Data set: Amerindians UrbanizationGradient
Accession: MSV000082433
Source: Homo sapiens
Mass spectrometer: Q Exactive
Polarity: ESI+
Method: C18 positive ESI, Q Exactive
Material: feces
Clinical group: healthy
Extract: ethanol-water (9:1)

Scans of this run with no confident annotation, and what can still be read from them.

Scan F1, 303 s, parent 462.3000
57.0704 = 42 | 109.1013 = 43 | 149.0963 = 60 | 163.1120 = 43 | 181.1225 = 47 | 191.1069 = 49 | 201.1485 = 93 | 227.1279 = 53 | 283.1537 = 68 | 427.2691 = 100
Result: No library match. Formula: undetermined. Small ions: 163.1120 C11H15O+, 149.0963 C10H13O+, 109.1013 C8H13+, 57.0704 C4H9+.

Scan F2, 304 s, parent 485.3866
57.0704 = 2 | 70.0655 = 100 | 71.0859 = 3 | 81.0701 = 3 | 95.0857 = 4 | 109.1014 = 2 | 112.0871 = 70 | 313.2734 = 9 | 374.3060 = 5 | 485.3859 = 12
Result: Ion formula probably C24H54NO8+. What was isolated is the M+1 isotope of that ion. Confidence 0.60.

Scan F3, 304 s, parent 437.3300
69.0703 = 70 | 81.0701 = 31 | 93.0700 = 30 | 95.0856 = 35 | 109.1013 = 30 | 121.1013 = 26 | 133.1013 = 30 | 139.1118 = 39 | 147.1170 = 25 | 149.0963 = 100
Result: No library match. Candidate ion formulas, none certain: C23H49O5S+, score 0.08. Small ions: 149.0963 C10H13O+, 147.1170 C11H15+, 109.1013 C8H13+, 95.0856 C7H11+, 93.0700 C7H9+, 81.0701 C6H9+, 69.0703 C5H9+.

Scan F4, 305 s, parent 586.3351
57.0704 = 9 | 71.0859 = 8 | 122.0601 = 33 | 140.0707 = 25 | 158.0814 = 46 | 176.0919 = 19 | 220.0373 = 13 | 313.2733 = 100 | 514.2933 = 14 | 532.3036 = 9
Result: C26H53NO11P+; most likely C26H52NO11P as [M+H]+. No structure assigned. Confidence 0.72.
Peak assignments: 57.0704 = C4H9+; 71.0859 = C5H11+; 122.0601 = C7H8NO+; 140.0707 = C7H10NO2+; 158.0814 = C7H12NO3+; 176.0919 = C7H14NO4+; 220.0373 = C7H11NO5P+; 313.2733 = C19H37O3+; 514.2933 = C26H45NO7P+ loss of H8O4; 532.3036 = C26H47NO8P+ loss of 3 H2O

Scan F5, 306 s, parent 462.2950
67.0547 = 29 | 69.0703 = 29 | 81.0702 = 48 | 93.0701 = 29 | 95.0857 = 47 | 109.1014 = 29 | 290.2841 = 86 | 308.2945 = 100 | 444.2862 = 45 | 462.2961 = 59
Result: Likely the lipid LPE O-18:3 (C23H44NO6P, [M+H]+). Confidence 0.82.
Peak assignments: 67.0547 = C5H7+; 69.0703 = C5H9+; 81.0702 = C6H9+; 93.0701 = C7H9+; 95.0857 = C7H11+; 109.1014 = C8H13+; 290.2841 = C20H36N+; 308.2945 = C20H38NO+; 444.2862 = C23H43NO5P+ loss of H2O; 462.2961 = C23H45NO6P+ precursor

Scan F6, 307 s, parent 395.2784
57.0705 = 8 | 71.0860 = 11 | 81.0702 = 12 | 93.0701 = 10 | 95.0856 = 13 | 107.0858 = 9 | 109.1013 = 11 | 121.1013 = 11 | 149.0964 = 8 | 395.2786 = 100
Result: Ion formula probably C23H39O5+. Confidence 0.70.
Peak assignments: 57.0705 = C4H9+; 71.0860 = C5H11+; 81.0702 = C6H9+; 93.0701 = C7H9+; 95.0856 = C7H11+; 107.0858 = C8H11+; 109.1013 = C8H13+; 149.0964 = C10H13O+; 395.2786 = C23H39O5+ precursor

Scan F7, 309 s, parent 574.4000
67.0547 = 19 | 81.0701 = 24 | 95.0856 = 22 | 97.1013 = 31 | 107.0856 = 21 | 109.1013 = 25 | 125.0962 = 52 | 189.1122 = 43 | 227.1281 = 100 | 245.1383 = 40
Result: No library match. Formula: undetermined. Small ions: 109.1013 C8H13+, 107.0856 C8H11+, 97.1013 C7H13+, 95.0856 C7H11+, 81.0701 C6H9+, 67.0547 C5H7+.

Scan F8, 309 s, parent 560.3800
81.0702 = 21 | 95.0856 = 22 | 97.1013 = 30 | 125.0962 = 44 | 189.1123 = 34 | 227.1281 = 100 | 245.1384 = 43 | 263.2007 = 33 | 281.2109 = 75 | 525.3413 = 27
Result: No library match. Candidate ion formulas, none certain: C29H54NO9+, score 0.76. Assuming C29H54NO9+: main product ions: 525.3413 C29H49O8+, 281.2109 C17H29O3+, 263.2007 C17H27O2+, 245.1384 C12H21O5+, 227.1281 C12H19O4+, 189.1123 C9H17O4+, 125.0962 C8H13O+, 97.1013 C7H13+, 95.0856 C7H11+, 81.0702 C6H9+.

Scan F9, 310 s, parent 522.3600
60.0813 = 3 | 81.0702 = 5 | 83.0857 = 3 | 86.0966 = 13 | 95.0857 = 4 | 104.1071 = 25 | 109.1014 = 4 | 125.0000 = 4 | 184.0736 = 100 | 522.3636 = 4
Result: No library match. Candidate ion formulas, none certain: C33H48NO4+, score 0.18. Small ions: 104.1071 C5H14NO+, 86.0966 C5H12N+. Possible markers: 104.1071 (choline).

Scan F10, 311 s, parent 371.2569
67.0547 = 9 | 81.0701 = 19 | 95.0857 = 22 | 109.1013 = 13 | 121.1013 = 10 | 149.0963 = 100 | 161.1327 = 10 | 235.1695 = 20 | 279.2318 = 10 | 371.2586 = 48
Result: [M+H]+ of C24H34O3, probably 3-oxochola-4,6-dien-24-oate, CC(CCC(=O)O)C1CCC2C3C=CC4=CC(=O)CCC4(C)C3CCC12C. Confidence 0.85.
Possible structures for C24H34O3 [M+H]+ (probability): 3-oxochola-4,6-dien-24-oate, CC(CCC(=O)O)C1CCC2C3C=CC4=CC(=O)CCC4(C)C3CCC12C 0.85; other 0.15
Peak assignments: 67.0547 = C5H7+; 81.0701 = C6H9+; 95.0857 = C7H11+; 109.1013 = C8H13+; 149.0963 = C10H13O+; 161.1327 = C12H17+; 235.1695 = C15H23O2+; 279.2318 = C18H31O2+ loss of C6H4O; 371.2586 = C24H35O3+ precursor

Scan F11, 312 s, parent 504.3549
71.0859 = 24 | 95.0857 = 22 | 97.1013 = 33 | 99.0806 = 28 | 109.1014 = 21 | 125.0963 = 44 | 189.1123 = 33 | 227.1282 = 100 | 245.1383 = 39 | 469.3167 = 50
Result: Ion formula probably C26H50NO8+.
Peak assignments: 71.0859 = C5H11+; 95.0857 = C7H11+; 97.1013 = C7H13+; 99.0806 = C6H11O+; 109.1014 = C8H13+; 125.0963 = C8H13O+; 189.1123 = C9H17O4+; 227.1282 = C12H19O4+; 245.1383 = C12H21O5+; 469.3167 = C26H45O7+ loss of H2O + NH3

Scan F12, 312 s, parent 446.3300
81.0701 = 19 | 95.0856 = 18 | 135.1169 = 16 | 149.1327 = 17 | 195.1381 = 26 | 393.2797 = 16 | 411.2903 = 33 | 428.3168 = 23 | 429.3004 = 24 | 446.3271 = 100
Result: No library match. Formula: undetermined. Small ions: 149.1327 C11H17+, 135.1169 C10H15+, 95.0856 C7H11+, 81.0701 C6H9+.

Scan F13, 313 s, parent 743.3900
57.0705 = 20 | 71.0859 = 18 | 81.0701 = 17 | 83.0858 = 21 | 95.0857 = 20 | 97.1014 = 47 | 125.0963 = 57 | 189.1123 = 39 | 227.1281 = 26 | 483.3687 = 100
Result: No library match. Candidate ion formulas, none certain: C30H63O20+, score 0.27. Small ions: 125.0963 C8H13O+, 97.1014 C7H13+, 95.0857 C7H11+, 83.0858 C6H11+, 81.0701 C6H9+, 71.0859 C5H11+, 57.0705 C4H9+.

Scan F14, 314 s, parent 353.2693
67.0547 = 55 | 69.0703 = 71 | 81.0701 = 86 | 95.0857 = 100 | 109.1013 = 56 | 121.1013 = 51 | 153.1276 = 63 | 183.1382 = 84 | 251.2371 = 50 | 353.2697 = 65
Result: A weak lead: MG 18:2;O, C21H38O5, [M+H-H2O]+. Confidence 0.53.
Peak assignments: 67.0547 = C5H7+; 69.0703 = C5H9+; 81.0701 = C6H9+; 95.0857 = C7H11+; 109.1013 = C8H13+; 153.1276 = C10H17O+; 183.1382 = C11H19O2+; 251.2371 = C17H31O+; 353.2697 = C21H37O4+ precursor

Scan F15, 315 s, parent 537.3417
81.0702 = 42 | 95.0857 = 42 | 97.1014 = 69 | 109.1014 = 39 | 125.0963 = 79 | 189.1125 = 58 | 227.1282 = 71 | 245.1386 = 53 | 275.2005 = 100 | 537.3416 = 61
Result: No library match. Candidate ion formulas, none certain: C30H49O8+, score 0.89. The first would be C30H48O8 as [M+H]+. Assuming C30H49O8+: fragments: 275.2005 C18H27O2+, 245.1386 C12H21O5+, 227.1282 C12H19O4+, 189.1125 C9H17O4+, 125.0963 C8H13O+, 109.1014 C8H13+, 97.1014 C7H13+, 95.0857 C7H11+, 81.0702 C6H9+.
